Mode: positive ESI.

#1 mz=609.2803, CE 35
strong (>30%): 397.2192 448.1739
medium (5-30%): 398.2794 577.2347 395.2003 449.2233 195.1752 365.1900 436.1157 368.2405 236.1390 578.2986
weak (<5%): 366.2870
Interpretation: Best ion formula, uncertain: C33H41N2O9+. RT 2536 s.
Fragment ions: 195.1752: C13H23O+ | 448.1739: C26H26NO6+ (C7H15NO3 lost) | 449.2233: C30H29N2O2+ (C3H12O7 lost)

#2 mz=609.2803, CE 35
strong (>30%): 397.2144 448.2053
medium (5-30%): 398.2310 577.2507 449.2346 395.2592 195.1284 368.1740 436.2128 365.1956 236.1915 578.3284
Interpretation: [M+H]+ of C33H40N2O9; best candidate, uncertain: Reserpine, COC(=O)C1C2CC3c4[nH]c5cc(OC)ccc5c4CCN3CC2CC(OC(=O)c2cc(OC)c(OC)c(OC)c2)C1OC. RT 2538 s.
Structure candidates for C33H40N2O9 [M+H]+, most likely first: Reserpine, COC(=O)C1C2CC3c4[nH]c5cc(OC)ccc5c4CCN3CC2CC(OC(=O)c2cc(OC)c(OC)c(OC)c2)C1OC (0.56) | Methoserpidine, COC(=O)C1C2CC3c4[nH]c5ccc(OC)cc5c4CCN3CC2CC(OC(=O)c2cc(OC)c(OC)c(OC)c2)C1OC (0.06) | none of these (0.38)
Fragment ions: 365.1956: C20H29O6+ | 395.2592: C26H35O3+ | 398.2310: C24H32NO4+ | 436.2128: C26H30NO5+ (C7H11NO4 lost) | 449.2346: C28H33O5+ (C5H8N2O4 lost) | 577.2507: C32H37N2O8+ (CH4O lost)

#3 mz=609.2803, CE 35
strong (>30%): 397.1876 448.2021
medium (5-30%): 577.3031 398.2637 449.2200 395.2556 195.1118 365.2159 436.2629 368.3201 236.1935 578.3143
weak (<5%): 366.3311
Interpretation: [M+H]+ of C33H40N2O9; best candidate, uncertain: Reserpine, COC(=O)C1C2CC3c4[nH]c5cc(OC)ccc5c4CCN3CC2CC(OC(=O)c2cc(OC)c(OC)c(OC)c2)C1OC. A better scan would help confirm this. RT 2540 s.
Structure candidates for C33H40N2O9 [M+H]+, most likely first: Reserpine, COC(=O)C1C2CC3c4[nH]c5cc(OC)ccc5c4CCN3CC2CC(OC(=O)c2cc(OC)c(OC)c(OC)c2)C1OC (0.52) | Methoserpidine, COC(=O)C1C2CC3c4[nH]c5ccc(OC)cc5c4CCN3CC2CC(OC(=O)c2cc(OC)c(OC)c(OC)c2)C1OC (0.21) | none of these (0.27)
Fragment ions: 195.1118: C10H15N2O2+ | 365.2159: C17H33O8+ | 436.2629: C31H34NO+ (C2H7NO8 lost)

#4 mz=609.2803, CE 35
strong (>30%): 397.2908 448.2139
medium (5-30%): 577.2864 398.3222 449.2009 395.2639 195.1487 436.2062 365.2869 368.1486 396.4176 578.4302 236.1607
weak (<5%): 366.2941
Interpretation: [M+H]+ of C33H40N2O9; best candidate, uncertain: Reserpine, COC(=O)C1C2CC3c4[nH]c5cc(OC)ccc5c4CCN3CC2CC(OC(=O)c2cc(OC)c(OC)c(OC)c2)C1OC. A better scan would help confirm this. RT 2541 s.
Structure candidates for C33H40N2O9 [M+H]+, most likely first: Reserpine, COC(=O)C1C2CC3c4[nH]c5cc(OC)ccc5c4CCN3CC2CC(OC(=O)c2cc(OC)c(OC)c(OC)c2)C1OC (0.50) | Methoserpidine, COC(=O)C1C2CC3c4[nH]c5ccc(OC)cc5c4CCN3CC2CC(OC(=O)c2cc(OC)c(OC)c(OC)c2)C1OC (0.19) | none of these (0.31)
Fragment ions: 195.1487: C11H19N2O+ | 365.2869: C26H37O+ | 368.1486: C21H22NO5+ | 397.2908: C30H37+ | 448.2139: C27H30NO5+ (C6H11NO4 lost)

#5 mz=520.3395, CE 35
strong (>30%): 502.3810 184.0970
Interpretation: Best ion formula, uncertain: C26H51NO7P+. Much of the strong signal is not assigned to this ion. RT 2542 s.

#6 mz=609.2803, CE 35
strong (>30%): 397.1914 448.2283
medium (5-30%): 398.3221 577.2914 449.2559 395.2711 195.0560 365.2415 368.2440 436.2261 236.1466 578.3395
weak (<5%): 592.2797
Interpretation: Likely Reserpine, COC(=O)C1C2CC3c4[nH]c5cc(OC)ccc5c4CCN3CC2CC(OC(=O)c2cc(OC)c(OC)c(OC)c2)C1OC or a close isomer (C33H40N2O9, [M+H]+). A better scan would help confirm this. RT 2543 s.
Structure candidates for C33H40N2O9 [M+H]+, most likely first: Reserpine, COC(=O)C1C2CC3c4[nH]c5cc(OC)ccc5c4CCN3CC2CC(OC(=O)c2cc(OC)c(OC)c(OC)c2)C1OC (0.40) | Methoserpidine, COC(=O)C1C2CC3c4[nH]c5ccc(OC)cc5c4CCN3CC2CC(OC(=O)c2cc(OC)c(OC)c(OC)c2)C1OC (0.14) | COC(=O)C1=C(OC)C(OC(=O)c2cc(OC)c(OC)c(OC)c2)CC2CN3CCC4c5ccc(OC)cc5NC4C3CC12 (0.03) | none of these (0.43)
Fragment ions: 195.0560: C12H7N2O+ | 365.2415: C20H33N2O4+ | 368.2440: C20H34NO5+ | 436.2261: C30H30NO2+ (C3H11NO7 lost) | 448.2283: C31H30NO2+ (C2H11NO7 lost)

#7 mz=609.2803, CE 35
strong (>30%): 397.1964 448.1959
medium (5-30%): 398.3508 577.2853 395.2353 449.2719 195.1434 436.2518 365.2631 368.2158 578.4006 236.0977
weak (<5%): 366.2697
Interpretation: [M+H]+ of C33H40N2O9; best candidate, uncertain: Reserpine, COC(=O)C1C2CC3c4[nH]c5cc(OC)ccc5c4CCN3CC2CC(OC(=O)c2cc(OC)c(OC)c(OC)c2)C1OC. A better scan would help confirm this. RT 2544 s.
Structure candidates for C33H40N2O9 [M+H]+, most likely first: Reserpine, COC(=O)C1C2CC3c4[nH]c5cc(OC)ccc5c4CCN3CC2CC(OC(=O)c2cc(OC)c(OC)c(OC)c2)C1OC (0.50) | Methoserpidine, COC(=O)C1C2CC3c4[nH]c5ccc(OC)cc5c4CCN3CC2CC(OC(=O)c2cc(OC)c(OC)c(OC)c2)C1OC (0.18) | none of these (0.32)
Fragment ions: 448.1959: C23H30NO8+ (C10H11NO lost)

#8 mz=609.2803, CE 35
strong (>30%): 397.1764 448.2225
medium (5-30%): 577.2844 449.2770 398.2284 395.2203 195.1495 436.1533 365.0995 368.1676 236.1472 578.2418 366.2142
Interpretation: [M+H]+ of C33H40N2O9; best candidate, uncertain: Reserpine, COC(=O)C1C2CC3c4[nH]c5cc(OC)ccc5c4CCN3CC2CC(OC(=O)c2cc(OC)c(OC)c(OC)c2)C1OC. A better scan would help confirm this. RT 2546 s.
Structure candidates for C33H40N2O9 [M+H]+, most likely first: Reserpine, COC(=O)C1C2CC3c4[nH]c5cc(OC)ccc5c4CCN3CC2CC(OC(=O)c2cc(OC)c(OC)c(OC)c2)C1OC (0.50) | Methoserpidine, COC(=O)C1C2CC3c4[nH]c5ccc(OC)cc5c4CCN3CC2CC(OC(=O)c2cc(OC)c(OC)c(OC)c2)C1OC (0.21) | none of these (0.29)
Fragment ions: 195.1495: C11H19N2O+ | 236.1472: C10H22NO5+ | 366.2142: C16H32NO8+ | 578.2418: C32H36NO9+ (CH5N lost)

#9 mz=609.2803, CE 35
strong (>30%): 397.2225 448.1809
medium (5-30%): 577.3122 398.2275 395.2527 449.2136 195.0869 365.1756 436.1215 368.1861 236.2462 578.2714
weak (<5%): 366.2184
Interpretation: [M+H]+ of C33H40N2O9; best candidate, uncertain: Reserpine, COC(=O)C1C2CC3c4[nH]c5cc(OC)ccc5c4CCN3CC2CC(OC(=O)c2cc(OC)c(OC)c(OC)c2)C1OC. A better scan would help confirm this. RT 2548 s.
Structure candidates for C33H40N2O9 [M+H]+, most likely first: Reserpine, COC(=O)C1C2CC3c4[nH]c5cc(OC)ccc5c4CCN3CC2CC(OC(=O)c2cc(OC)c(OC)c(OC)c2)C1OC (0.51) | Methoserpidine, COC(=O)C1C2CC3c4[nH]c5ccc(OC)cc5c4CCN3CC2CC(OC(=O)c2cc(OC)c(OC)c(OC)c2)C1OC (0.18) | none of these (0.31)
Fragment ions: 195.0869: C7H15O6+ | 365.1756: C23H25O4+ | 368.1861: C22H26NO4+ | 395.2527: C21H35N2O5+ | 397.2225: C21H33O7+

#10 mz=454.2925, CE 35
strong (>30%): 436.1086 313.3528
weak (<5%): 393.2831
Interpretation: Best ion formula, uncertain: C21H45NO7P+. Much of the strong signal is not assigned to this ion. RT 2549 s.

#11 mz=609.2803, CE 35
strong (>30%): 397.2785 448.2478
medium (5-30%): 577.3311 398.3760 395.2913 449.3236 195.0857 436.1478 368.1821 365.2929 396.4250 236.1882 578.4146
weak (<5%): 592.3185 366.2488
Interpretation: Likely Reserpine, COC(=O)C1C2CC3c4[nH]c5cc(OC)ccc5c4CCN3CC2CC(OC(=O)c2cc(OC)c(OC)c(OC)c2)C1OC or a close isomer (C33H40N2O9, [M+H]+). A better scan would help confirm this. RT 2549 s.
Structure candidates for C33H40N2O9 [M+H]+, most likely first: Reserpine, COC(=O)C1C2CC3c4[nH]c5cc(OC)ccc5c4CCN3CC2CC(OC(=O)c2cc(OC)c(OC)c(OC)c2)C1OC (0.40) | Methoserpidine, COC(=O)C1C2CC3c4[nH]c5ccc(OC)cc5c4CCN3CC2CC(OC(=O)c2cc(OC)c(OC)c(OC)c2)C1OC (0.16) | none of these (0.44)
Fragment ions: 195.0857: C7H15O6+ | 365.2929: C25H37N2+ | 448.2478: C28H34NO4+ (C5H7NO5 lost)

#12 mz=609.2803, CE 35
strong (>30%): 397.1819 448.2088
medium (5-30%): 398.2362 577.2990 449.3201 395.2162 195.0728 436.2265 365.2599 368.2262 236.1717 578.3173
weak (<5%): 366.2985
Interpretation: [M+H]+ of C33H40N2O9; best candidate, uncertain: Reserpine, COC(=O)C1C2CC3c4[nH]c5cc(OC)ccc5c4CCN3CC2CC(OC(=O)c2cc(OC)c(OC)c(OC)c2)C1OC. A better scan would help confirm this. RT 2551 s.
Structure candidates for C33H40N2O9 [M+H]+, most likely first: Reserpine, COC(=O)C1C2CC3c4[nH]c5cc(OC)ccc5c4CCN3CC2CC(OC(=O)c2cc(OC)c(OC)c(OC)c2)C1OC (0.51) | Methoserpidine, COC(=O)C1C2CC3c4[nH]c5ccc(OC)cc5c4CCN3CC2CC(OC(=O)c2cc(OC)c(OC)c(OC)c2)C1OC (0.21) | none of these (0.28)
Fragment ions: 365.2599: C24H33N2O+ | 395.2162: C20H31N2O6+ | 436.2265: C30H30NO2+ (C3H11NO7 lost)

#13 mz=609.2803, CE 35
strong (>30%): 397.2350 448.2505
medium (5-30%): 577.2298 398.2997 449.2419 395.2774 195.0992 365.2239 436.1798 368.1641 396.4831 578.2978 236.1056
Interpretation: [M+H]+ of C33H40N2O9; best candidate, uncertain: Reserpine, COC(=O)C1C2CC3c4[nH]c5cc(OC)ccc5c4CCN3CC2CC(OC(=O)c2cc(OC)c(OC)c(OC)c2)C1OC. A better scan would help confirm this. RT 2553 s.
Structure candidates for C33H40N2O9 [M+H]+, most likely first: Reserpine, COC(=O)C1C2CC3c4[nH]c5cc(OC)ccc5c4CCN3CC2CC(OC(=O)c2cc(OC)c(OC)c(OC)c2)C1OC (0.50) | Methoserpidine, COC(=O)C1C2CC3c4[nH]c5ccc(OC)cc5c4CCN3CC2CC(OC(=O)c2cc(OC)c(OC)c(OC)c2)C1OC (0.18) | none of these (0.32)
Fragment ions: 195.0992: C6H15N2O5+ | 236.1056: C16H14NO+ | 368.1641: C25H22NO2+ | 436.1798: C25H26NO6+ (C8H15NO3 lost) | 449.2419: C27H33N2O4+ (C6H8O5 lost)

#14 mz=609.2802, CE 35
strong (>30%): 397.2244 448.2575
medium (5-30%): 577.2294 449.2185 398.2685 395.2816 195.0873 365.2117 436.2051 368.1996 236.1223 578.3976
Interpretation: [M+H]+ of C33H40N2O9; best candidate, uncertain: Reserpine, COC(=O)C1C2CC3c4[nH]c5cc(OC)ccc5c4CCN3CC2CC(OC(=O)c2cc(OC)c(OC)c(OC)c2)C1OC. A better scan would help confirm this. RT 2554 s.
Structure candidates for C33H40N2O9 [M+H]+, most likely first: Reserpine, COC(=O)C1C2CC3c4[nH]c5cc(OC)ccc5c4CCN3CC2CC(OC(=O)c2cc(OC)c(OC)c(OC)c2)C1OC (0.52) | Methoserpidine, COC(=O)C1C2CC3c4[nH]c5ccc(OC)cc5c4CCN3CC2CC(OC(=O)c2cc(OC)c(OC)c(OC)c2)C1OC (0.08) | none of these (0.40)
Fragment ions: 195.0873: C7H15O6+ | 365.2117: C24H29O3+ | 368.1996: C26H26NO+ | 398.2685: C25H36NO3+

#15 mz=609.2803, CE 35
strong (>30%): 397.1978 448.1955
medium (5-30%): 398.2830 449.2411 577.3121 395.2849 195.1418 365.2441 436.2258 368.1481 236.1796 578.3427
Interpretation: Tentatively Methoserpidine, COC(=O)C1C2CC3c4[nH]c5ccc(OC)cc5c4CCN3CC2CC(OC(=O)c2cc(OC)c(OC)c(OC)c2)C1OC or a related isomer (C33H40N2O9, [M+H]+). A better scan would help confirm this. RT 2557 s.
Structure candidates for C33H40N2O9 [M+H]+, most likely first: Reserpine, COC(=O)C1C2CC3c4[nH]c5cc(OC)ccc5c4CCN3CC2CC(OC(=O)c2cc(OC)c(OC)c(OC)c2)C1OC (0.30) | Methoserpidine, COC(=O)C1C2CC3c4[nH]c5ccc(OC)cc5c4CCN3CC2CC(OC(=O)c2cc(OC)c(OC)c(OC)c2)C1OC (0.15) | COC(=O)C1=C(OC)C(OC(=O)c2cc(OC)c(OC)c(OC)c2)CC2CN3CCC4c5ccc(OC)cc5NC4C3CC12 (0.03) | none of these (0.52)
Fragment ions: 368.1481: C21H22NO5+ | 398.2830: C29H36N+ | 436.2258: C30H30NO2+ (C3H11NO7 lost) | 448.1955: C23H30NO8+ (C10H11NO lost) | 449.2411: C27H33N2O4+ (C6H8O5 lost)

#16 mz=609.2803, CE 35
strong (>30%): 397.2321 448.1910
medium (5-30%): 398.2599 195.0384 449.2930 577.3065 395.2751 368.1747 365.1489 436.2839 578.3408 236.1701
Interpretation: Likely formula C33H40N2O9 ([M+H]+, ion C33H41N2O9+). A better scan would help confirm this. RT 2559 s.
Structure candidates for C33H40N2O9 [M+H]+, most likely first: Reserpine, COC(=O)C1C2CC3c4[nH]c5cc(OC)ccc5c4CCN3CC2CC(OC(=O)c2cc(OC)c(OC)c(OC)c2)C1OC (0.30) | Methoserpidine, COC(=O)C1C2CC3c4[nH]c5ccc(OC)cc5c4CCN3CC2CC(OC(=O)c2cc(OC)c(OC)c(OC)c2)C1OC (0.15) | none of these (0.55)
Fragment ions: 195.0384: C8H7N2O4+ | 365.1489: C21H21N2O4+ | 395.2751: C30H35+ | 397.2321: C20H33N2O6+ | 436.2839: C28H38NO3+ (C5H3NO6 lost) | 448.1910: C30H26NO3+ (C3H15NO6 lost)

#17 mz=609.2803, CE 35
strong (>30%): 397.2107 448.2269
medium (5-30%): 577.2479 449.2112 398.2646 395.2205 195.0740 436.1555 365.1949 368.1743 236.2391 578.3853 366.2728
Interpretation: [M+H]+ of C33H40N2O9; best candidate, uncertain: Reserpine, COC(=O)C1C2CC3c4[nH]c5cc(OC)ccc5c4CCN3CC2CC(OC(=O)c2cc(OC)c(OC)c(OC)c2)C1OC. RT 2560 s.
Structure candidates for C33H40N2O9 [M+H]+, most likely first: Reserpine, COC(=O)C1C2CC3c4[nH]c5cc(OC)ccc5c4CCN3CC2CC(OC(=O)c2cc(OC)c(OC)c(OC)c2)C1OC (0.56) | Methoserpidine, COC(=O)C1C2CC3c4[nH]c5ccc(OC)cc5c4CCN3CC2CC(OC(=O)c2cc(OC)c(OC)c(OC)c2)C1OC (0.13) | none of these (0.31)
Fragment ions: 236.2391: C16H30N+ | 397.2107: C23H29N2O4+ | 448.2269: C31H30NO2+ (C2H11NO7 lost)

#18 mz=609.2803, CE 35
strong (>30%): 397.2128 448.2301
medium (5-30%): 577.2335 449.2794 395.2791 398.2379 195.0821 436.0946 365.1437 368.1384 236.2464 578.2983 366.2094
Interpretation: [M+H]+ of C33H40N2O9; best candidate, uncertain: Reserpine, COC(=O)C1C2CC3c4[nH]c5cc(OC)ccc5c4CCN3CC2CC(OC(=O)c2cc(OC)c(OC)c(OC)c2)C1OC. RT 2562 s.
Structure candidates for C33H40N2O9 [M+H]+, most likely first: Reserpine, COC(=O)C1C2CC3c4[nH]c5cc(OC)ccc5c4CCN3CC2CC(OC(=O)c2cc(OC)c(OC)c(OC)c2)C1OC (0.56) | none of these (0.44)
Fragment ions: 195.0821: C14H11O+ | 449.2794: C28H37N2O3+ (C5H4O6 lost)

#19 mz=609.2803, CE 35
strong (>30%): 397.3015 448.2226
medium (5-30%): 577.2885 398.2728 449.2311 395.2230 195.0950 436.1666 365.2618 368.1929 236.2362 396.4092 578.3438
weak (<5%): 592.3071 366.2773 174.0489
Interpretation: Best ion formula, uncertain: C33H41N2O9+. A better scan would help confirm this. RT 2564 s.
Fragment ions: 236.2362: C16H30N+ | 366.2773: C25H36NO+ | 368.1929: C15H30NO9+ | 395.2230: C25H31O4+

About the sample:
Species named by the depositors: Cucurbita maxima
Acquired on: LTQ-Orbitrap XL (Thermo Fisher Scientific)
Sample: tissue: fruit; treatment: boiled; isolate: KDRI2022_SE67_CM0001; organism: Cucurbita maxima
Project: LC-MS analysis of boiled squash
Repository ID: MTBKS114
